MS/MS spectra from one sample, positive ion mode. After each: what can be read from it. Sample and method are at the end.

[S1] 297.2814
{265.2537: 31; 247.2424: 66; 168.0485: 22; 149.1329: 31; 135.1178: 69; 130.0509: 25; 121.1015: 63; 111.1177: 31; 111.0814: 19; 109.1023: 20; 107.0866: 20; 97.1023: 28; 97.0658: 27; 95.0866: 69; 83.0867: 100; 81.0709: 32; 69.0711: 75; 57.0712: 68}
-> Fragments with one fitting formula: 111.1177 C8H15+, 109.1023 C8H13+, 97.1023 C7H13+, 95.0866 C7H11+, 83.0867 C6H11+, 81.0709 C6H9+, 69.0711 C5H9+, 57.0712 C4H9+. Retention time: 1025 s.

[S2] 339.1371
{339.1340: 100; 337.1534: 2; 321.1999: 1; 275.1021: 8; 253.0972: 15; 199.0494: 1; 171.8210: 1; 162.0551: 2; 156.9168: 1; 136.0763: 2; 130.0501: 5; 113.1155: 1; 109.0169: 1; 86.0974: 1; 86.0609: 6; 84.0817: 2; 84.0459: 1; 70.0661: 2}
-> Fragments with one fitting formula: 86.0974 C5H12N+, 86.0609 C4H8NO+, 84.0817 C5H10N+, 84.0459 C4H6NO+, 70.0661 C4H8N+. Retention time: 982 s.

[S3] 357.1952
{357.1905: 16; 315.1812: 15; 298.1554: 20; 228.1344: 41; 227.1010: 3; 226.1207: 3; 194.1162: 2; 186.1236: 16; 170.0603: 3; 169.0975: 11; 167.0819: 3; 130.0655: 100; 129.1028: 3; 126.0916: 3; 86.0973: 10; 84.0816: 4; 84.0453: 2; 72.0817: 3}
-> Fragments with one fitting formula: 86.0973 C5H12N+. Retention time: 983 s.

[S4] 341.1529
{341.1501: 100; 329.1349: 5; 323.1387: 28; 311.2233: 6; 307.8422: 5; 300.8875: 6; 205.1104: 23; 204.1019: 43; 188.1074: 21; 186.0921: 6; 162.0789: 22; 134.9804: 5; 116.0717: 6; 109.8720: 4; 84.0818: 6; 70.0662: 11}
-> Fragments with one fitting formula: 116.0717 C5H10NO2+, 84.0818 C5H10N+, 70.0662 C4H8N+. Retention time: 1014 s.

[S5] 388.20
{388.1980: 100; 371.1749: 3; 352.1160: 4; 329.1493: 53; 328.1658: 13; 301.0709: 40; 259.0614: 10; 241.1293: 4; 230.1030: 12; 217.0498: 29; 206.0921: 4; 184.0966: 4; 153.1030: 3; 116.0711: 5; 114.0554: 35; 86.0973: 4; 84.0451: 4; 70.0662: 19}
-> Fragments with one fitting formula: 116.0711 C5H10NO2+, 86.0973 C5H12N+, 84.0451 C4H6NO+, 70.0662 C4H8N+. Retention time: 987 s.

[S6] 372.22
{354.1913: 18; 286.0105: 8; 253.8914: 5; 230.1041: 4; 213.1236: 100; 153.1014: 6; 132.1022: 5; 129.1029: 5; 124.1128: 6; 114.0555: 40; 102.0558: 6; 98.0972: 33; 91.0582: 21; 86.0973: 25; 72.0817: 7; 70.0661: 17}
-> Fragments with one fitting formula: 102.0558 C4H8NO2+, 98.0972 C6H12N+, 86.0973 C5H12N+, 72.0817 C4H10N+, 70.0661 C4H8N+. Retention time: 1019 s.

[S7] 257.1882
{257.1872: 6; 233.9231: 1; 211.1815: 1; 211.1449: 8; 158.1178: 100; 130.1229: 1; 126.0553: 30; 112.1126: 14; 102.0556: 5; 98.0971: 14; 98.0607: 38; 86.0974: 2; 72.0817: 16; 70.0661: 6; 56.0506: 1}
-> Fragments with one fitting formula: 112.1126 C7H14N+, 98.0971 C6H12N+, 72.0817 C4H10N+, 70.0661 C4H8N+. Retention time: 985 s.

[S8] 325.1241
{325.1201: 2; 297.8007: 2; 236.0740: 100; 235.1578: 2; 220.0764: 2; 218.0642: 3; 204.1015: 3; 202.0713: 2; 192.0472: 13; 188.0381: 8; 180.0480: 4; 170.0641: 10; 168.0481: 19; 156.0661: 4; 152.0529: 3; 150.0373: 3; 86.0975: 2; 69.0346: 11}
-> Not annotated. Retention time: 1028 s.

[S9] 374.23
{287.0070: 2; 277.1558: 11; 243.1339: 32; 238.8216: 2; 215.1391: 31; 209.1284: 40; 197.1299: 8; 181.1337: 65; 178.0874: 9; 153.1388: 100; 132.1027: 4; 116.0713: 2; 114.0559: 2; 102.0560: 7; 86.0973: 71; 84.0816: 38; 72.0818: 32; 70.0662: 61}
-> Fragments with one fitting formula: 102.0560 C4H8NO2+, 86.0973 C5H12N+, 84.0816 C5H10N+, 72.0818 C4H10N+, 70.0662 C4H8N+. Retention time: 986 s.

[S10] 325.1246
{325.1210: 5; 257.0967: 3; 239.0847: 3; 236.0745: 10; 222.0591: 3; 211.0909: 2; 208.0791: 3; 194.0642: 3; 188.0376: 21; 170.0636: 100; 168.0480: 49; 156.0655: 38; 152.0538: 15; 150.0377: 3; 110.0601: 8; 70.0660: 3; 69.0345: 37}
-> No annotation. Retention time: 986 s.

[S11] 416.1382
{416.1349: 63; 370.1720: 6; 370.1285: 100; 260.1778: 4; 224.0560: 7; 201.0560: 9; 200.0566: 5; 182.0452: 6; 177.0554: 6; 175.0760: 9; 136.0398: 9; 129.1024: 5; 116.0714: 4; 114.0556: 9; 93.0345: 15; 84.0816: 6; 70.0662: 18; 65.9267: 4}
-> Fragments with one fitting formula: 84.0816 C5H10N+, 70.0662 C4H8N+. Retention time: 1005 s.

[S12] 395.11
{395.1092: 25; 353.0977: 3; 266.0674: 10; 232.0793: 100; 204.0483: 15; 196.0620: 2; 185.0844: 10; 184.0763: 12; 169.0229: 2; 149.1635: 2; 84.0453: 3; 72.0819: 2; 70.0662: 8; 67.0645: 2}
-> Fragments with one fitting formula: 70.0662 C4H8N+. Retention time: 984 s.

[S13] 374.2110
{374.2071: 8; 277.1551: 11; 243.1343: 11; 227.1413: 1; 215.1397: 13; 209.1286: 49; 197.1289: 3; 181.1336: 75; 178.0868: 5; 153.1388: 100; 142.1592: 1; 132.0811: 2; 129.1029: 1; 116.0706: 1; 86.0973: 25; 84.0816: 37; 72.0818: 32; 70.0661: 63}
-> Fragments with one fitting formula: 86.0973 C5H12N+, 84.0816 C5H10N+, 72.0818 C4H10N+, 70.0661 C4H8N+. Retention time: 988 s.

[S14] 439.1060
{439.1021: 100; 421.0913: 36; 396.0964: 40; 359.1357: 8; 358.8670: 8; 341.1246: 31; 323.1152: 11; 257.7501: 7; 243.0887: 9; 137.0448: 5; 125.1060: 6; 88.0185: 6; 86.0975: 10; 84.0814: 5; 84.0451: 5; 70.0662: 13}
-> Fragments with one fitting formula: 86.0975 C5H12N+, 84.0814 C5H10N+, 84.0451 C4H6NO+, 70.0662 C4H8N+. Retention time: 1005 s.

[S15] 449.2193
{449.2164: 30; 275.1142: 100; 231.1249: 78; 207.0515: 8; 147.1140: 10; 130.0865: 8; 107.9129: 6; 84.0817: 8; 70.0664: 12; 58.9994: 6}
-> Fragments with one fitting formula: 84.0817 C5H10N+, 70.0664 C4H8N+. Retention time: 1020 s.

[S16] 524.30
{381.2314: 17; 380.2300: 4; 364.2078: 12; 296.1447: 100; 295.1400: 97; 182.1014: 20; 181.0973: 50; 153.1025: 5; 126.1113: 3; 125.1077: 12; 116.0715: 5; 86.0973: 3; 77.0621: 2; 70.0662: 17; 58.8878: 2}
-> Best ion formula, uncertain: C24H39N6O7+. What was isolated is the M+1 isotope of that ion. Retention time: 989 s.

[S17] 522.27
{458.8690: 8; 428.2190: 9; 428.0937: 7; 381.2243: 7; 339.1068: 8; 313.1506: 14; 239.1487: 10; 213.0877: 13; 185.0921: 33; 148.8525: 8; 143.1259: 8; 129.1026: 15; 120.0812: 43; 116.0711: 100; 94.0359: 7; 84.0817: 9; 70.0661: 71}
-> Fragments with one fitting formula: 116.0711 C5H10NO2+, 84.0817 C5H10N+, 70.0661 C4H8N+. Retention time: 987 s.

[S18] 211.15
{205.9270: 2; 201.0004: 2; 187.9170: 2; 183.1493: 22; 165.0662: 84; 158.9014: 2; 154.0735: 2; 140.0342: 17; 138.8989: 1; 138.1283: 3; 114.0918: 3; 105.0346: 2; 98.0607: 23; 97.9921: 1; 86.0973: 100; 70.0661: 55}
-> No confident match or formula. Retention time: 999 s.

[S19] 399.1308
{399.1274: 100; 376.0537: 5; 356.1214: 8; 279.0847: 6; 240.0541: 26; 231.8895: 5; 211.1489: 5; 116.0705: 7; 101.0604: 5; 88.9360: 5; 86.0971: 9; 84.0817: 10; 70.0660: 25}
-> Fragments with one fitting formula: 116.0705 C5H10NO2+, 86.0971 C5H12N+, 84.0817 C5H10N+, 70.0660 C4H8N+. Retention time: 1002 s.

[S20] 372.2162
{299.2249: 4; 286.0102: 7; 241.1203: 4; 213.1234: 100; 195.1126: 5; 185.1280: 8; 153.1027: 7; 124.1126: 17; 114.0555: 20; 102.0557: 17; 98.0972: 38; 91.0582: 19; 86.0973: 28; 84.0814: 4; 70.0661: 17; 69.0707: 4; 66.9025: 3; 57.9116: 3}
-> Fragments with one fitting formula: 102.0557 C4H8NO2+, 98.0972 C6H12N+, 86.0973 C5H12N+, 70.0661 C4H8N+. Retention time: 1021 s.

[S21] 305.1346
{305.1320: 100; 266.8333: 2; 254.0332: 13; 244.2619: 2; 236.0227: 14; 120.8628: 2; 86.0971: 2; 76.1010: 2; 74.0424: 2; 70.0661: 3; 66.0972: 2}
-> Fragments with one fitting formula: 86.0971 C5H12N+, 70.0661 C4H8N+. Retention time: 1012 s.

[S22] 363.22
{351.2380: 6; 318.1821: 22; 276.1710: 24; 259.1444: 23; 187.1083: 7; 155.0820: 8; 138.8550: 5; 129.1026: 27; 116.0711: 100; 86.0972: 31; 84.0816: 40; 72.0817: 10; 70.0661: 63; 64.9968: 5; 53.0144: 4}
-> Fragments with one fitting formula: 116.0711 C5H10NO2+, 86.0972 C5H12N+, 84.0816 C5H10N+, 72.0817 C4H10N+, 70.0661 C4H8N+. Retention time: 1024 s.

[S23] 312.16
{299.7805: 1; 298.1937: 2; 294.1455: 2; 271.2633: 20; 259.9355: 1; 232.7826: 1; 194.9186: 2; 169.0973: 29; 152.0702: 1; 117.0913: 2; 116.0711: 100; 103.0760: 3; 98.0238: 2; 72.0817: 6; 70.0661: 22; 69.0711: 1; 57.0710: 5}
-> Fragments with one fitting formula: 116.0711 C5H10NO2+, 72.0817 C4H10N+, 70.0661 C4H8N+, 57.0710 C4H9+. Retention time: 1024 s.

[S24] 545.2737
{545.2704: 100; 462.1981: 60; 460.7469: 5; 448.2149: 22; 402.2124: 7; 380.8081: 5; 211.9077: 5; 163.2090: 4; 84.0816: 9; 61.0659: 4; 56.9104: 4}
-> Fragments with one fitting formula: 84.0816 C5H10N+, 61.0659 C3H9O+. Retention time: 993 s.

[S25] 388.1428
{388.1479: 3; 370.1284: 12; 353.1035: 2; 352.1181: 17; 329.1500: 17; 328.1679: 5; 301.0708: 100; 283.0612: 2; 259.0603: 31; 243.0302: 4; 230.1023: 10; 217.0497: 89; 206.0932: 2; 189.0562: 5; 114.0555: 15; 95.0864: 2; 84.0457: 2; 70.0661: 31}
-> Fragments with one fitting formula: 70.0661 C4H8N+. Retention time: 984 s.

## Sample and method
Species: Streptomyces coelicolor
Instrument: Diones UltiMate 3000
Preparation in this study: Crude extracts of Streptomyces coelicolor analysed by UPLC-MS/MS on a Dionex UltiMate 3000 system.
Data set: Streptomyces data August 2019
Keywords: Streptomyces
MassIVE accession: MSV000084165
